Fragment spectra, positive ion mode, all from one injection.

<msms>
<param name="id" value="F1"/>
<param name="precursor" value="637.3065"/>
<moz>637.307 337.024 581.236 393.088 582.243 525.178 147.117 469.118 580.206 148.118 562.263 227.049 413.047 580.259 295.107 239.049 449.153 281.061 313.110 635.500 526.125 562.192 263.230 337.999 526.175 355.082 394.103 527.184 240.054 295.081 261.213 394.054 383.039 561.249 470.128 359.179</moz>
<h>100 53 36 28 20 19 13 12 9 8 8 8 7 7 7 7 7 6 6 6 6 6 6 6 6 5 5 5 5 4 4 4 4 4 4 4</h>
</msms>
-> Best ion formula, uncertain: C33H51O8P2+. Eluted at 8.5 min.
Structure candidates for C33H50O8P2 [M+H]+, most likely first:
- CC(C)(C)c1ccc(OP2(=O)OCC3(CO2)COP(=O)(Oc2ccc(C(C)(C)C)cc2C(C)(C)C)OC3)c(C(C)(C)C)c1, p=0.47
- none of these, p=0.53
Annotated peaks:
- 147.117: C11H15+
- 393.088: C15H23O8P2+
- 449.153: C19H31O8P2+
- 469.118: C21H27O8P2+
- 525.178: C25H35O8P2+
- 561.249: C30H43O6P2+ loss of C3H8O2
- 637.307: C33H51O8P2+ (precursor)

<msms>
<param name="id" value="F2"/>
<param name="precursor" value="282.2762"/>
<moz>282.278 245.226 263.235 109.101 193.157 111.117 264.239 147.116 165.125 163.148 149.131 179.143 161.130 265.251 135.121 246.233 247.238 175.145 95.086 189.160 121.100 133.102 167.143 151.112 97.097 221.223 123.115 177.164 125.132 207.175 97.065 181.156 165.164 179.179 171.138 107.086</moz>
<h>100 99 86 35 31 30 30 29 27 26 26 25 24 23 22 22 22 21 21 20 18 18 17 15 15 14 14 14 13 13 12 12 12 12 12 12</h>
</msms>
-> Best ion formula, uncertain: C18H36NO+. This scan alone may not settle the call. Some main peaks are unassigned, so the spectrum may be mixed. Eluted at 8.5 min.

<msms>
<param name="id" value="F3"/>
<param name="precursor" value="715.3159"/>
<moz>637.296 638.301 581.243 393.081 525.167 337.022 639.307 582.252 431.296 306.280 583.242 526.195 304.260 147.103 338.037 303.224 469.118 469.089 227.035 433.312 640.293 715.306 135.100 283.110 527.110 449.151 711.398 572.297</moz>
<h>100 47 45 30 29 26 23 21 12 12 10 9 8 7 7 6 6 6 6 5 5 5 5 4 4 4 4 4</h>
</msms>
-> Unassigned. Eluted at 8.5 min.

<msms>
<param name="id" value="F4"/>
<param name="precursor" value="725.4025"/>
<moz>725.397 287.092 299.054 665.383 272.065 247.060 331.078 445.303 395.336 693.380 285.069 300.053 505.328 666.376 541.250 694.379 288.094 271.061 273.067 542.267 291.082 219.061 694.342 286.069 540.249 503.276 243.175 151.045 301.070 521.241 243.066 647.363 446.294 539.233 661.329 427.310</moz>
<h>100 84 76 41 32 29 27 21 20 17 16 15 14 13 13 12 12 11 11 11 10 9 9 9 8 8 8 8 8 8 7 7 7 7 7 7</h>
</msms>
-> Losses from the precursor: CH4O to 693.380, C2H4O2 to 665.383. Eluted at 8.7 min.

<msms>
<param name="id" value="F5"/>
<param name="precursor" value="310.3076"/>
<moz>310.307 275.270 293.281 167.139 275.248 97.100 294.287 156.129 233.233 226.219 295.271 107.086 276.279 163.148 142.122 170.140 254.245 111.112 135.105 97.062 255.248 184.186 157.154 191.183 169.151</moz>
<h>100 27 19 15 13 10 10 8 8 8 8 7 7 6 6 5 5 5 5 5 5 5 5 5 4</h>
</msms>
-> Best ion formula, uncertain: C20H40NO+. This scan alone may not settle the call. Eluted at 9.1 min.

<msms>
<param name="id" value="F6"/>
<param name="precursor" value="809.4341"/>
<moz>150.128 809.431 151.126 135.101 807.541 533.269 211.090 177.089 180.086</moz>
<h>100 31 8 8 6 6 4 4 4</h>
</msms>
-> Low-mass fragments fit 150.128 C10H16N+, 135.101 C6H15O3+. Eluted at 9.5 min.

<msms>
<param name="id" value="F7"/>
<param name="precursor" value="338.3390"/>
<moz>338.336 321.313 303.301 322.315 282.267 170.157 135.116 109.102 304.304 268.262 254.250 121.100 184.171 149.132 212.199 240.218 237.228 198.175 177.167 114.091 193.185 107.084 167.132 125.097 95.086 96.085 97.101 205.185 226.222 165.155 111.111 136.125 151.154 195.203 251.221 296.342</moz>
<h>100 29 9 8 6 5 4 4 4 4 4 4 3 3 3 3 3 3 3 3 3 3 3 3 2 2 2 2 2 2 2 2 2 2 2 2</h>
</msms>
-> Losses from the precursor: NH3 to 321.313, H2O + NH3 to 303.301. Ranked ion formulas (unconfirmed): C22H44NO+ (58% of fragment height). If right, neutral C22H43NO, [M+H]+. Under C22H44NO+: assigned ions: 321.313 C22H41O+, 303.301 C22H39+, 268.262 C17H34NO+, 254.250 C16H32NO+, 212.199 C13H26NO+, 184.171 C11H22NO+, 149.132 C11H17+, 135.116 C10H15+, 125.097 C8H13O+, 121.100 C9H13+, 114.091 C6H12NO+, 109.102 C8H13+, 107.084 C8H11+, 97.101 C7H13+, 95.086 C7H11+. Eluted at 9.8 min.

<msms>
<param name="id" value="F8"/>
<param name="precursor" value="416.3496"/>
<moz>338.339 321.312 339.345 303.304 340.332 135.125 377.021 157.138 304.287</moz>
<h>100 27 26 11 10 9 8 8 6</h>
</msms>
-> Ranked ion formulas (unconfirmed): C27H46NO2+ (71% of fragment height). If right, neutral C27H45NO2, [M+H]+. Under C27H46NO2+: fragment formulas: 321.312 C22H41O+, 303.304 C22H39+. Eluted at 9.8 min.

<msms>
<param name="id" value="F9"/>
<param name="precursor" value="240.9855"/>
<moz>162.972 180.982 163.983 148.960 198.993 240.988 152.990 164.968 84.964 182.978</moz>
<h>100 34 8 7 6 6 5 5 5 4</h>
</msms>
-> Likely inorganic or metal-containing ion. Eluted at 10.1 min.

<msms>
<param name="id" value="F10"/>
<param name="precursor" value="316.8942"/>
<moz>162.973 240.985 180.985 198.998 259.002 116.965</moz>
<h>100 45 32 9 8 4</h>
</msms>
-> Likely inorganic or metal-containing ion. Eluted at 10.3 min.

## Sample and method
Study organism: Fungi
Mass spectrometer: maXis
Study design: A collection of fungal isolates from varied environments profiled by LC-MS on a maXis instrument for the GNPS platform.
Method: maXis
Data set: Fungi Collection
